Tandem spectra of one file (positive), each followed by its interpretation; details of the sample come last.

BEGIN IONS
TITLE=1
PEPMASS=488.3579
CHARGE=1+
149.024 36
165.091 52 C10H13O2+
199.254 26
204.934 103
271.154 24
277.216 147
279.159 32
284.070 49
321.242 38
359.206 999 C18H31O7+
389.671 34
END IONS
[M+NH4]+ of C26H46O7; a weak lead is CC(C)(C)CC(C)(C)c1ccc(OCCOCCOCCOCCOCCOCCO)cc1 or something close to it. Retention time: 9.1 min.
Chance of each structure for C26H46O7 [M+NH4]+: CC(C)(C)CC(C)(C)c1ccc(OCCOCCOCCOCCOCCOCCO)cc1 (36%); none of these (64%)

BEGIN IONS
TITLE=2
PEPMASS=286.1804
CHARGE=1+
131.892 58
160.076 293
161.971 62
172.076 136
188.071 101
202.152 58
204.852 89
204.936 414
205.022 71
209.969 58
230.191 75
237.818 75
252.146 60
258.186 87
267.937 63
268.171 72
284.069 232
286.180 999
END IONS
Losses from the precursor: H2O to 268.171, CO to 258.186. Formula: undetermined. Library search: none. Retention time: 16.0 min.

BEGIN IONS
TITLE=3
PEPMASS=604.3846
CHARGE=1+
177.127 42 C12H17O+ (piece *Cc1cc(C)c(O)c(C(C)(C)C)c1)
204.862 32
204.948 131
207.102 999 C12H15O3+
208.088 21
220.774 22
230.270 22
258.198 22
258.242 21
258.310 24
263.164 347 C16H23O3+ (piece *CCOC(=O)CCc1cc(C)c(O)c(C(C)(C)C)c1)
279.160 34
284.070 73
475.233 651 C26H35O8+
531.297 46 C30H43O8+
541.491 23
565.191 21
573.037 22
END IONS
[M+NH4]+ of C34H50O8, probably Cc1cc(CCC(=O)OCCOCCOCCOC(=O)CCc2cc(C)c(O)c(C(C)(C)C)c2)cc(C(C)(C)C)c1O. Class: Benzene and substituted derivatives. Retention time: 15.4 min.
Chance of each structure for C34H50O8 [M+NH4]+: Cc1cc(CCC(=O)OCCOCCOCCOC(=O)CCc2cc(C)c(O)c(C(C)(C)C)c2)cc(C(C)(C)C)c1O (80%); none of these (20%)

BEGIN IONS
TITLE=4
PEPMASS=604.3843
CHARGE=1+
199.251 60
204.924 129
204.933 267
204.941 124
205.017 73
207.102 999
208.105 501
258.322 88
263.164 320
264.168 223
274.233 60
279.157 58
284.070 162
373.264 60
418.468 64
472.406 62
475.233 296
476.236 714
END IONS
Tentatively Cc1cc(CCC(=O)OCCOCCOCCOC(=O)CCc2cc(C)c(O)c(C(C)(C)C)c2)cc(C(C)(C)C)c1O (C34H50O8, [M+NH4]+). Retention time: 12.2 min.

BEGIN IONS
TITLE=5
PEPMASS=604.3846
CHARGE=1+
177.127 30
183.976 28
204.849 36
204.933 153
205.017 28
207.102 999 C12H15O3+
258.313 29
263.164 419 C16H23O3+ (piece *CCOC(=O)CCc1cc(C)c(O)c(C(C)(C)C)c1)
274.223 28
284.070 73
329.324 31
351.928 23
420.442 26
467.924 26
472.391 36
475.233 582 C26H35O8+
531.296 50 C30H43O8+
537.473 26
END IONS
[M+NH4]+ of C34H50O8, probably Cc1cc(CCC(=O)OCCOCCOCCOC(=O)CCc2cc(C)c(O)c(C(C)(C)C)c2)cc(C(C)(C)C)c1O. Class: Benzene and substituted derivatives. Retention time: 16.1 min.
Chance of each structure for C34H50O8 [M+NH4]+: Cc1cc(CCC(=O)OCCOCCOCCOC(=O)CCc2cc(C)c(O)c(C(C)(C)C)c2)cc(C(C)(C)C)c1O (79%); none of these (21%)

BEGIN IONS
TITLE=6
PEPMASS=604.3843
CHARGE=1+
177.127 42 C12H17O+
204.908 55
204.929 222
204.943 54
205.013 46
207.102 999 C12H15O3+
208.105 407
263.164 319 C16H23O3+
264.168 164
279.161 62
284.069 133
329.337 49
373.309 47
448.259 44
475.233 331 C26H35O8+
476.236 568
532.297 77
585.577 47
END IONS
Tentatively Cc1cc(CCC(=O)OCCOCCOCCOC(=O)CCc2cc(C)c(O)c(C(C)(C)C)c2)cc(C(C)(C)C)c1O (C34H50O8, [M+NH4]+). Class: Benzene and substituted derivatives. Retention time: 9.3 min.
Chance of each structure for C34H50O8 [M+NH4]+: Cc1cc(CCC(=O)OCCOCCOCCOC(=O)CCc2cc(C)c(O)c(C(C)(C)C)c2)cc(C(C)(C)C)c1O (68%); none of these (32%)

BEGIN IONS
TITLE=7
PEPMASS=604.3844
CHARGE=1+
177.128 53 C12H17O+
204.845 69
204.930 330
205.014 56
207.102 999 C12H15O3+
208.105 462
258.143 61
258.223 74 C18H28N+
263.165 356 C16H23O3+
264.168 219
274.252 69 C19H32N+
279.160 83 C16H23O4+
284.070 184
335.023 51
347.261 52
472.438 65
475.233 380 C26H35O8+
476.236 738
END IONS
Tentatively Cc1cc(CCC(=O)OCCOCCOCCOC(=O)CCc2cc(C)c(O)c(C(C)(C)C)c2)cc(C(C)(C)C)c1O (C34H50O8, [M+NH4]+). Class: Benzene and substituted derivatives. Retention time: 11.1 min.
Chance of each structure for C34H50O8 [M+NH4]+: Cc1cc(CCC(=O)OCCOCCOCCOC(=O)CCc2cc(C)c(O)c(C(C)(C)C)c2)cc(C(C)(C)C)c1O (68%); none of these (32%)

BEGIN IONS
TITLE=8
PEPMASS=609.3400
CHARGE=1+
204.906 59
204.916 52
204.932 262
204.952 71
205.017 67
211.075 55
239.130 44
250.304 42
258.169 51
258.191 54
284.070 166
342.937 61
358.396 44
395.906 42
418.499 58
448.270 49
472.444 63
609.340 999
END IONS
The ion is C34H50NaO8+. Another ion of the same compound would help confirm this. Retention time: 9.2 min.

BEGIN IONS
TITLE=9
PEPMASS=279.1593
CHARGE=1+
67.933 56
79.074 56
120.871 54
120.875 54
123.909 55
133.060 54
149.023 999 C8H5O3+
167.034 59 C8H7O4+
170.867 59
182.092 57
199.220 68
204.850 61
204.933 440
205.018 74
232.143 57
258.231 73
258.267 82
258.291 73
END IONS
C16H23O4+; most likely C16H22O4 as [M+H]+. No structure assigned. Class: Benzene and substituted derivatives. This scan alone may not settle the call. Retention time: 13.2 min.

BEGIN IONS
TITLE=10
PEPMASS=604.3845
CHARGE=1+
177.127 47 C12H17O+ (piece *Cc1cc(C)c(O)c(C(C)(C)C)c1)
204.938 119
207.102 999 C12H15O3+
249.886 23
258.296 28
263.164 386 C16H23O3+ (piece *CCOC(=O)CCc1cc(C)c(O)c(C(C)(C)C)c1)
274.252 22
279.160 26
284.069 67
329.355 26
335.028 26
373.290 25
437.827 20
472.441 24
475.233 625 C26H35O8+
531.295 60 C30H43O8+
537.536 23
END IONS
[M+NH4]+ of C34H50O8, probably Cc1cc(CCC(=O)OCCOCCOCCOC(=O)CCc2cc(C)c(O)c(C(C)(C)C)c2)cc(C(C)(C)C)c1O. Class: Benzene and substituted derivatives. Retention time: 13.8 min.
Chance of each structure for C34H50O8 [M+NH4]+: Cc1cc(CCC(=O)OCCOCCOCCOC(=O)CCc2cc(C)c(O)c(C(C)(C)C)c2)cc(C(C)(C)C)c1O (80%); none of these (20%)

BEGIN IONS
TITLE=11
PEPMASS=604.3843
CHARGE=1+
166.015 28
177.128 35
204.943 189
207.102 999 C12H15O3+
252.158 36
256.083 26
258.312 31
263.164 355 C16H23O3+ (piece *CCOC(=O)CCc1cc(C)c(O)c(C(C)(C)C)c1)
279.159 31
284.069 106
329.348 34
373.269 30
398.262 29
409.333 27
418.479 31
468.413 33
475.233 541 C26H35O8+
531.294 35
END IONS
[M+NH4]+ of C34H50O8, probably Cc1cc(CCC(=O)OCCOCCOCCOC(=O)CCc2cc(C)c(O)c(C(C)(C)C)c2)cc(C(C)(C)C)c1O. Class: Benzene and substituted derivatives. Retention time: 18.3 min.
Chance of each structure for C34H50O8 [M+NH4]+: Cc1cc(CCC(=O)OCCOCCOCCOC(=O)CCc2cc(C)c(O)c(C(C)(C)C)c2)cc(C(C)(C)C)c1O (78%); none of these (22%)

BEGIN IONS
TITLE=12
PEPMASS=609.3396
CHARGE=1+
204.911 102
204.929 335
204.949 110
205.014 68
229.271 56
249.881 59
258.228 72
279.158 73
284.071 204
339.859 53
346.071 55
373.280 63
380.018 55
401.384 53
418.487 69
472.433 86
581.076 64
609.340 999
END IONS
The ion is C34H50NaO8+. Another ion of the same compound would help confirm this. Retention time: 9.8 min.

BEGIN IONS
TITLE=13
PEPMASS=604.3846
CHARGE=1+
165.913 29
167.857 25
177.128 70 C12H17O+ (piece *Cc1cc(C)c(O)c(C(C)(C)C)c1)
202.985 26
204.933 175
204.943 24
207.102 999 C12H15O3+
252.158 36
263.164 384 C16H23O3+ (piece *CCOC(=O)CCc1cc(C)c(O)c(C(C)(C)C)c1)
284.069 83
299.089 24
418.510 28
475.233 699 C26H35O8+
492.896 26
531.297 65 C30H43O8+
537.555 40
550.115 25
585.152 32
END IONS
[M+NH4]+ of C34H50O8, probably Cc1cc(CCC(=O)OCCOCCOCCOC(=O)CCc2cc(C)c(O)c(C(C)(C)C)c2)cc(C(C)(C)C)c1O. Class: Benzene and substituted derivatives. Retention time: 16.6 min.
Chance of each structure for C34H50O8 [M+NH4]+: Cc1cc(CCC(=O)OCCOCCOCCOC(=O)CCc2cc(C)c(O)c(C(C)(C)C)c2)cc(C(C)(C)C)c1O (79%); none of these (21%)

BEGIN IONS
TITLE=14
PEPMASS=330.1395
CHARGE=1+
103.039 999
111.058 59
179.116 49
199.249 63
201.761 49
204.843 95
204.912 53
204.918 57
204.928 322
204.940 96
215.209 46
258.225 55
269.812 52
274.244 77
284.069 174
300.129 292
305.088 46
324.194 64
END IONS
Losses from the precursor: CH2O to 300.129. Small ions: 103.039 C4H7O3+. Formula: undetermined. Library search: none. Retention time: 8.9 min.

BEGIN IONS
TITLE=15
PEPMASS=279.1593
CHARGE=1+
84.901 53
84.943 58
86.973 61
133.908 59
142.892 50
143.823 58
149.024 999 C8H5O3+
163.934 52
165.921 59
181.166 49
199.237 70
199.774 52
204.856 70
204.941 464
205.027 78
244.734 59
248.199 59
255.187 56
END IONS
Best ion formula, uncertain: C16H23O4+. Class: Benzene and substituted derivatives. This scan alone may not settle the call. Retention time: 14.3 min.

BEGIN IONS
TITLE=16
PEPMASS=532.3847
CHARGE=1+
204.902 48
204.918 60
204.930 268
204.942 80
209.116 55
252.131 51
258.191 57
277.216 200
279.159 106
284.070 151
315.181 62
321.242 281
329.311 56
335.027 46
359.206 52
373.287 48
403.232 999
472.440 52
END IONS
Ranked ion formulas (unconfirmed): C28H54NO8+ 0.13. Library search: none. Retention time: 9.6 min.

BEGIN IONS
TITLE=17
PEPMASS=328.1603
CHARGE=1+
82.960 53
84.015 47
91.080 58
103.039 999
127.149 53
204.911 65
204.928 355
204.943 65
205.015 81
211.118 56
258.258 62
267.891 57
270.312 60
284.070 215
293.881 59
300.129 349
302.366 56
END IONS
Losses from the precursor: C2H4 to 300.129. Small ions: 103.039 C4H7O3+. Formula: undetermined. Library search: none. Retention time: 8.9 min.

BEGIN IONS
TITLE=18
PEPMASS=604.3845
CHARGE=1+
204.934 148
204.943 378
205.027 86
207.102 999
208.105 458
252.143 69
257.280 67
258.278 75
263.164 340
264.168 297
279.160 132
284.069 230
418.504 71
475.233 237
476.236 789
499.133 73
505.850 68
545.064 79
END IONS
Tentatively Cc1cc(CCC(=O)OCCOCCOCCOC(=O)CCc2cc(C)c(O)c(C(C)(C)C)c2)cc(C(C)(C)C)c1O (C34H50O8, [M+NH4]+). Retention time: 13.3 min.

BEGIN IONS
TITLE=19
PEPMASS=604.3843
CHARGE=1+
177.128 52 C12H17O+ (piece *Cc1cc(C)c(O)c(C(C)(C)C)c1)
204.939 115
207.102 999 C12H15O3+
263.164 349 C16H23O3+ (piece *CCOC(=O)CCc1cc(C)c(O)c(C(C)(C)C)c1)
284.070 61
373.310 29
475.233 608 C26H35O8+
531.297 43 C30H43O8+
577.085 22
END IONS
[M+NH4]+ of C34H50O8, probably Cc1cc(CCC(=O)OCCOCCOCCOC(=O)CCc2cc(C)c(O)c(C(C)(C)C)c2)cc(C(C)(C)C)c1O. Retention time: 14.3 min.
Chance of each structure for C34H50O8 [M+NH4]+: Cc1cc(CCC(=O)OCCOCCOCCOC(=O)CCc2cc(C)c(O)c(C(C)(C)C)c2)cc(C(C)(C)C)c1O (80%); none of these (20%)

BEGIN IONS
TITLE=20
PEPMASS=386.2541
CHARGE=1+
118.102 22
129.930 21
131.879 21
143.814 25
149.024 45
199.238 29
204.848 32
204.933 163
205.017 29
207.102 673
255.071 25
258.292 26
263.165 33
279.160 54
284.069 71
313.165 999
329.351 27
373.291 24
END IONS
Ranked ion formulas (unconfirmed): C20H36NO6+ 0.27. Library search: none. Retention time: 12.6 min.

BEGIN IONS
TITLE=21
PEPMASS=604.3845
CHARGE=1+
177.129 37
193.059 32
199.249 32
204.858 51
204.943 231
205.028 50
207.102 999 C12H15O3+
258.324 40
263.164 425 C16H23O3+ (piece *CCOC(=O)CCc1cc(C)c(O)c(C(C)(C)C)c1)
279.159 50 C16H23O4+ (piece *OCCOC(=O)CCc1cc(C)c(O)c(C(C)(C)C)c1)
281.332 34
284.070 104
329.377 33
373.260 33
475.233 678 C26H35O8+
497.443 34
549.424 33
593.680 36
END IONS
[M+NH4]+ of C34H50O8, probably Cc1cc(CCC(=O)OCCOCCOCCOC(=O)CCc2cc(C)c(O)c(C(C)(C)C)c2)cc(C(C)(C)C)c1O. Class: Benzene and substituted derivatives. Retention time: 18.8 min.
Chance of each structure for C34H50O8 [M+NH4]+: Cc1cc(CCC(=O)OCCOCCOCCOC(=O)CCc2cc(C)c(O)c(C(C)(C)C)c2)cc(C(C)(C)C)c1O (78%); none of these (22%)

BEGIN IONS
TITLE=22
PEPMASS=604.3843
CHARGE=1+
177.128 54 C12H17O+ (piece *Cc1cc(C)c(O)c(C(C)(C)C)c1)
204.930 43
204.939 70
207.102 999 C12H15O3+
263.164 378 C16H23O3+ (piece *CCOC(=O)CCc1cc(C)c(O)c(C(C)(C)C)c1)
279.159 29
284.069 44
475.233 619 C26H35O8+
531.295 28
END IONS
[M+NH4]+ of C34H50O8, probably Cc1cc(CCC(=O)OCCOCCOCCOC(=O)CCc2cc(C)c(O)c(C(C)(C)C)c2)cc(C(C)(C)C)c1O. Class: Benzene and substituted derivatives. Retention time: 11.4 min.
Chance of each structure for C34H50O8 [M+NH4]+: Cc1cc(CCC(=O)OCCOCCOCCOC(=O)CCc2cc(C)c(O)c(C(C)(C)C)c2)cc(C(C)(C)C)c1O (81%); none of these (19%)

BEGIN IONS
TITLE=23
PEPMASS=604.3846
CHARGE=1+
177.128 59 C12H17O+ (piece *Cc1cc(C)c(O)c(C(C)(C)C)c1)
204.842 47
204.927 202
207.102 999 C12H15O3+
209.917 28
211.928 28
234.262 30
238.152 31
249.873 29
254.048 30
263.164 442 C16H23O3+ (piece *CCOC(=O)CCc1cc(C)c(O)c(C(C)(C)C)c1)
284.070 81
334.760 29
347.659 28
418.471 47
475.233 686 C26H35O8+
528.343 28
537.501 39
END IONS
[M+NH4]+ of C34H50O8, probably Cc1cc(CCC(=O)OCCOCCOCCOC(=O)CCc2cc(C)c(O)c(C(C)(C)C)c2)cc(C(C)(C)C)c1O. Class: Benzene and substituted derivatives. Retention time: 17.7 min.
Chance of each structure for C34H50O8 [M+NH4]+: Cc1cc(CCC(=O)OCCOCCOCCOC(=O)CCc2cc(C)c(O)c(C(C)(C)C)c2)cc(C(C)(C)C)c1O (80%); none of these (20%)

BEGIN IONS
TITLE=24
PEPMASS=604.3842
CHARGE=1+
177.128 52 C12H17O+ (piece *Cc1cc(C)c(O)c(C(C)(C)C)c1)
204.921 31
204.930 65
207.102 999 C12H15O3+
263.164 408 C16H23O3+ (piece *CCOC(=O)CCc1cc(C)c(O)c(C(C)(C)C)c1)
284.070 42
475.233 667 C26H35O8+
531.296 57 C30H43O8+
END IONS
[M+NH4]+ of C34H50O8, probably Cc1cc(CCC(=O)OCCOCCOCCOC(=O)CCc2cc(C)c(O)c(C(C)(C)C)c2)cc(C(C)(C)C)c1O. Class: Benzene and substituted derivatives. Retention time: 9.8 min.
Chance of each structure for C34H50O8 [M+NH4]+: Cc1cc(CCC(=O)OCCOCCOCCOC(=O)CCc2cc(C)c(O)c(C(C)(C)C)c2)cc(C(C)(C)C)c1O (81%); none of these (19%)

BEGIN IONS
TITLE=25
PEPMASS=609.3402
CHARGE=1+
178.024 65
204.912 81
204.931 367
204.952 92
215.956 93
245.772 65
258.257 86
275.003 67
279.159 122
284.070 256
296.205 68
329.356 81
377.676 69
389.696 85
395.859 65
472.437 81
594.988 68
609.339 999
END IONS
Best ion formula, uncertain: C34H50NaO8+. Another ion of the same compound would help confirm this. Retention time: 10.9 min.

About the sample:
Source: Chlorella sorokiniana
Acquired on: LTQ Orbitrap
Extract: acetonitrile
Material: culture
Project: Thesis - Chapter 3: Extraction Solvent
Accession: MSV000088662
